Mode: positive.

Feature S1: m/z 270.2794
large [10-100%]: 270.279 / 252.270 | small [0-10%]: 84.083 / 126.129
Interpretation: Composition C17H36NO+; not identified further. This scan alone may not settle the call. Retention time: 9.5 min.

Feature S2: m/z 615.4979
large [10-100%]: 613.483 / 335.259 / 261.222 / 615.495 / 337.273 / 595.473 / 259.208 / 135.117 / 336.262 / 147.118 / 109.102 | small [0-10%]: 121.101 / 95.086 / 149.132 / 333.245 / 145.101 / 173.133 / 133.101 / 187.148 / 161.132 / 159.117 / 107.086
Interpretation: Composition C39H67O5+; not identified further. Retention time: 9.6 min.

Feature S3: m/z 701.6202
large [10-100%]: 384.327 [C26H42NO+] / 401.354 [C26H45N2O+] / 665.599 [C44H77N2O2+ (loss of 2 H2O)] / 385.330 / 603.533 [C39H71O4+ (loss of C5H10N2)] / 666.602 / 402.356 | small [0-10%]: 355.301 [C25H39O+] / 604.543 / 698.466 / 699.471 / 601.521 [C39H69O4+] / 699.981 / 698.970 / 367.300 [C26H39O+] / 131.087 / 356.306 / 667.615 / 386.335
Interpretation: Ion formula probably C44H81N2O4+. Confidence 0.67. Retention time: 9.6 min.
Ranked candidates for C44H80N2O4 [M+H]+: CCCCCCC(O)CCCCCCCCCCC(=O)NCc1cccc(CNC(=O)CCCCCCCCCCC(O)CCCCCC)c1, p=0.28 | CCCCCCC(O)CCCCCCCCCCC(=O)NCc1ccc(CNC(=O)CCCCCCCCCCC(O)CCCCCC)cc1, p=0.17 | CCCCCCCC(O)CCCCCCCCCC(=O)NCc1cccc(CNC(=O)CCCCCCCCCC(O)CCCCCCC)c1, p=0.03 | none of these, p=0.52

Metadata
Source given for the study: food metagenome
Acquired on: maXis
Setting: food
Material: mung bean
Extract: ethanol
Food type: Mung_beans_fat_not_added_in_cooking
Method: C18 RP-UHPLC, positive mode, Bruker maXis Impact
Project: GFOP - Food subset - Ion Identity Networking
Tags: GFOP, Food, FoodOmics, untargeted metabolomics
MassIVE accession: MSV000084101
